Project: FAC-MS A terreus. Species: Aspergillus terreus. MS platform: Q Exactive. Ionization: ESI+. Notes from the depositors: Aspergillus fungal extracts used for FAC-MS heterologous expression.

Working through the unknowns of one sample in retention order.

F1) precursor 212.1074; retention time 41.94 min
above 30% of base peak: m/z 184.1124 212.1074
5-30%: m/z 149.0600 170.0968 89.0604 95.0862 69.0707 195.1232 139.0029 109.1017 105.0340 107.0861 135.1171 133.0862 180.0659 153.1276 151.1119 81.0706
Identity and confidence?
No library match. No formula scored well. Low-mass fragments fit 170.0968 C12H12N+, 135.1171 C10H15+, 133.0862 C6H13O3+.

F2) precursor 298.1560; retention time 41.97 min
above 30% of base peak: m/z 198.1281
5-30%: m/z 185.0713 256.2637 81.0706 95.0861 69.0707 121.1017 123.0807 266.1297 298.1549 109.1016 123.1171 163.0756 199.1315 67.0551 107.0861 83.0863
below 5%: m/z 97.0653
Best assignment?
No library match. No formula scored well. Low-mass fragments fit 123.1171 C9H15+, 123.0807 C8H11O+, 121.1017 C9H13+, 109.1016 C8H13+, 107.0861 C8H11+, 95.0861 C7H11+.

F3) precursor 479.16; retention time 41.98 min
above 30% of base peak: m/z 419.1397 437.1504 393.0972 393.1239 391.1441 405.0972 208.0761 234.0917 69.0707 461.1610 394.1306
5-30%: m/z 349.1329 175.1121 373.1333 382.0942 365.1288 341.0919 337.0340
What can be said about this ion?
Reads as metal adduct ion.

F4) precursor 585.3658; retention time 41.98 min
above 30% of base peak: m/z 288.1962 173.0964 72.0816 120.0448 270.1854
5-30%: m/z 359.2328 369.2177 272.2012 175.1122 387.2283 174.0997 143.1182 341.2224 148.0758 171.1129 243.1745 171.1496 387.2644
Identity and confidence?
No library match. No formula scored well. Low-mass fragments fit 171.1496 C9H19N2O+, 171.1129 C8H15N2O2+, 143.1182 C7H15N2O+.

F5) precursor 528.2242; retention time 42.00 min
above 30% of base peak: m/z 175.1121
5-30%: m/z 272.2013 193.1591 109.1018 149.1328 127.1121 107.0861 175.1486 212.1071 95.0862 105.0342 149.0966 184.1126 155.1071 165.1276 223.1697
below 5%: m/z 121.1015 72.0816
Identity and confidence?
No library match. No formula scored well. Low-mass fragments fit 165.1276 C11H17O+, 155.1071 C9H15O2+, 149.1328 C11H17+, 149.0966 C10H13O+, 127.1121 C8H15O+, 109.1018 C8H13+, 107.0861 C8H11+, 95.0862 C7H11+.

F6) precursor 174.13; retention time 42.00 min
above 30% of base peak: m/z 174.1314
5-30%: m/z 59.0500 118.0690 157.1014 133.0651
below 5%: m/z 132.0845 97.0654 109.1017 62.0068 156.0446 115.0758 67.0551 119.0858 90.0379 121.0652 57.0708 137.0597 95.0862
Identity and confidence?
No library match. No formula scored well. Low-mass fragments fit 119.0858 C9H11+, 95.0862 C7H11+.

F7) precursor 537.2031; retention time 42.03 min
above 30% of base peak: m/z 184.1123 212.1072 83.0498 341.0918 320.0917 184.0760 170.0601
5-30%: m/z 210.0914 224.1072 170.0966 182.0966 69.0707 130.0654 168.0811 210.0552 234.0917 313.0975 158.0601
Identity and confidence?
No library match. No formula scored well. Low-mass fragments fit 170.0966 C12H12N+, 158.0601 C10H8NO+, 130.0654 C9H8N+. Often a marker: 130.0654 (indole methylene); isomers are possible.

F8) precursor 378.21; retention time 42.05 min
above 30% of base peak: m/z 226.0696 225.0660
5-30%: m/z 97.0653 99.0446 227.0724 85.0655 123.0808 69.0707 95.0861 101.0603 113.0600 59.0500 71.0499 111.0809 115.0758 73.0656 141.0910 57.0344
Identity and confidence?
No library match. No formula scored well. Low-mass fragments fit 123.0808 C8H11O+, 115.0758 C6H11O2+, 113.0600 C6H9O2+, 111.0809 C7H11O+, 101.0603 C5H9O2+, 99.0446 C5H7O2+, 97.0653 C6H9O+, 95.0861 C7H11+.

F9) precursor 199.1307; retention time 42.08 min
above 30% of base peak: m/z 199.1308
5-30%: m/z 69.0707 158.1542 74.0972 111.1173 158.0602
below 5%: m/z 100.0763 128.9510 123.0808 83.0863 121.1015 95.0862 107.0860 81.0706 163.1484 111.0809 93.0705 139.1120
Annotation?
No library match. No formula scored well. Low-mass fragments fit 123.0808 C8H11O+.

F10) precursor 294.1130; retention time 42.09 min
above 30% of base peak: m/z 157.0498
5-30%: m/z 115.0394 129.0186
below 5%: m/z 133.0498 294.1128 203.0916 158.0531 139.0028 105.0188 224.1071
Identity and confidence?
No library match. No formula scored well. Low-mass fragments fit 157.0498 C7H9O4+, 129.0186 C5H5O4+, 115.0394 C5H7O3+.

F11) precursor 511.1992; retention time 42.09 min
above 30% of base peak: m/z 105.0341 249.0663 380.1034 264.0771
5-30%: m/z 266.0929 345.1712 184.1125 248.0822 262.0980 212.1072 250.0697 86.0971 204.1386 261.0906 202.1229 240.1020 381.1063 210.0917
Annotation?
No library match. No formula scored well. Low-mass fragments fit 86.0971 C5H12N+.

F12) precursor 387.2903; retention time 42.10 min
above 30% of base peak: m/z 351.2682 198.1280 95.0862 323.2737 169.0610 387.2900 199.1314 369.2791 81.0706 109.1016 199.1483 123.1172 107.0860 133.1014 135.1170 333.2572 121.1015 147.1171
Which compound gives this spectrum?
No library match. No formula scored well. Low-mass fragments fit 169.0610 C7H9N2O3+, 135.1170 C10H15+, 133.1014 C10H13+, 123.1172 C9H15+, 121.1015 C9H13+, 109.1016 C8H13+, 107.0860 C8H11+, 95.0862 C7H11+.

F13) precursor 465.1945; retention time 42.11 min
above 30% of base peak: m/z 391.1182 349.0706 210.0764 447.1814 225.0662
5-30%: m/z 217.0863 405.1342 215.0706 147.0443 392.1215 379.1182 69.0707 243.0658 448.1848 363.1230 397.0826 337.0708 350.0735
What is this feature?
Likely calcium adduct ion: CaC13H37N4O9S+.

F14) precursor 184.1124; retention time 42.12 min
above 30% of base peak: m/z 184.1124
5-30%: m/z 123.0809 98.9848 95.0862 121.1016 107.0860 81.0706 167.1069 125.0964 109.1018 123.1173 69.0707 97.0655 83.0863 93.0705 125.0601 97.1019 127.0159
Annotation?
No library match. No formula scored well.

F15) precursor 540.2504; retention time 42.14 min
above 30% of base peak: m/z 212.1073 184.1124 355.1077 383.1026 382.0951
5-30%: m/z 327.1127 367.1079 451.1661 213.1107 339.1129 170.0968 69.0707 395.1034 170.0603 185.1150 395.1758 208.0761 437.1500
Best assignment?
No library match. No formula scored well. Low-mass fragments fit 170.0968 C12H12N+.

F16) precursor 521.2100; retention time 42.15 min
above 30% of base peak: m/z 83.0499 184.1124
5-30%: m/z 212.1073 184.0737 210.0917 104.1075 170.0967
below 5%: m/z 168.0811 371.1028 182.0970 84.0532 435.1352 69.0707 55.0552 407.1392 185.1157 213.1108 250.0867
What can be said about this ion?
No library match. No formula scored well. Low-mass fragments fit 170.0967 C12H12N+, 104.1075 C5H14NO+.

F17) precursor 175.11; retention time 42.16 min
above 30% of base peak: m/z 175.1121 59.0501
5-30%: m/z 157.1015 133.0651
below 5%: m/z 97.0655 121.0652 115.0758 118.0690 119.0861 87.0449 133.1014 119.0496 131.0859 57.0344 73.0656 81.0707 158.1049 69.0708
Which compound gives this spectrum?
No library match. No formula scored well. Low-mass fragments fit 133.1014 C10H13+, 131.0859 C10H11+, 119.0861 C9H11+, 115.0758 C6H11O2+, 97.0655 C6H9O+.

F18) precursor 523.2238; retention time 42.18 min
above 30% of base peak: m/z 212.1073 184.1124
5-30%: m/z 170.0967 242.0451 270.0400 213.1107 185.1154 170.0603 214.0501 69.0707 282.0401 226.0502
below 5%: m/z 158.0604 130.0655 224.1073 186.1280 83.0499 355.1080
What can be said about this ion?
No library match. No formula scored well. Low-mass fragments fit 170.0967 C12H12N+.

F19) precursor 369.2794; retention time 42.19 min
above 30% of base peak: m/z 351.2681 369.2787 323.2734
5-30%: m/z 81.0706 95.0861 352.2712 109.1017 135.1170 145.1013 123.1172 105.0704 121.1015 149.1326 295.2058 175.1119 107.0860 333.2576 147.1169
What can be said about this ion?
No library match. No formula scored well. Low-mass fragments fit 149.1326 C11H17+, 145.1013 C11H13+, 135.1170 C10H15+, 123.1172 C9H15+, 121.1015 C9H13+, 109.1017 C8H13+, 105.0704 C8H9+, 95.0861 C7H11+.

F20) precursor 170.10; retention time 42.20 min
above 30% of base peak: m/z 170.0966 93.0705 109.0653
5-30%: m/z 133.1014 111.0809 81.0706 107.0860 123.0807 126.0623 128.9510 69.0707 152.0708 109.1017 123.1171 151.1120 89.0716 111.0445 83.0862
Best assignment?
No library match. No formula scored well. Low-mass fragments fit 123.1171 C9H15+, 109.1017 C8H13+, 107.0860 C8H11+, 93.0705 C7H9+.

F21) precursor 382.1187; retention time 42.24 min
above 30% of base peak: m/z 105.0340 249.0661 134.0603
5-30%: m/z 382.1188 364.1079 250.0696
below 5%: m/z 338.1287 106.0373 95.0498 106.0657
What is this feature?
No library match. No formula scored well.

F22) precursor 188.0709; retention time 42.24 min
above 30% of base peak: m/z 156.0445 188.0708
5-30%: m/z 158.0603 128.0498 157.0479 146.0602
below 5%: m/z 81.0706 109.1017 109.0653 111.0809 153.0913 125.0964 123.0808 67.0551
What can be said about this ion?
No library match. No formula scored well. Low-mass fragments fit 128.0498 C9H6N+.

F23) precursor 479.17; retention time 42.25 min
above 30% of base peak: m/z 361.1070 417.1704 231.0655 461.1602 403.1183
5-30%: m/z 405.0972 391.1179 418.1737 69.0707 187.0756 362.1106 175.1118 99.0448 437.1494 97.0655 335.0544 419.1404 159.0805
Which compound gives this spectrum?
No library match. No formula scored well. Low-mass fragments fit 159.0805 C11H11O+, 97.0655 C6H9O+.

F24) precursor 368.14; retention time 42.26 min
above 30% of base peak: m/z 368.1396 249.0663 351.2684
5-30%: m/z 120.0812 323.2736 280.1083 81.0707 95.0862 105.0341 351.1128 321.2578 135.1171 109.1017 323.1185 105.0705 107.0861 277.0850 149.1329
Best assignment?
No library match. No formula scored well. Low-mass fragments fit 149.1329 C11H17+, 135.1171 C10H15+, 120.0812 C8H10N+, 109.1017 C8H13+, 107.0861 C8H11+, 105.0705 C8H9+, 95.0862 C7H11+. Often a marker: 120.0812 (phenylalanine immonium); isomers are possible.

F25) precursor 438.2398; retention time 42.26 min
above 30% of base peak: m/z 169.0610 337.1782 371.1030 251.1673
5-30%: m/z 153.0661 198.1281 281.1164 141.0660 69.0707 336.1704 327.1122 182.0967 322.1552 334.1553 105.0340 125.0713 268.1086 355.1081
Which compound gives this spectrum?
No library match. No formula scored well. Low-mass fragments fit 169.0610 C7H9N2O3+, 153.0661 C7H9N2O2+, 141.0660 C6H9N2O2+, 125.0713 C6H9N2O+.
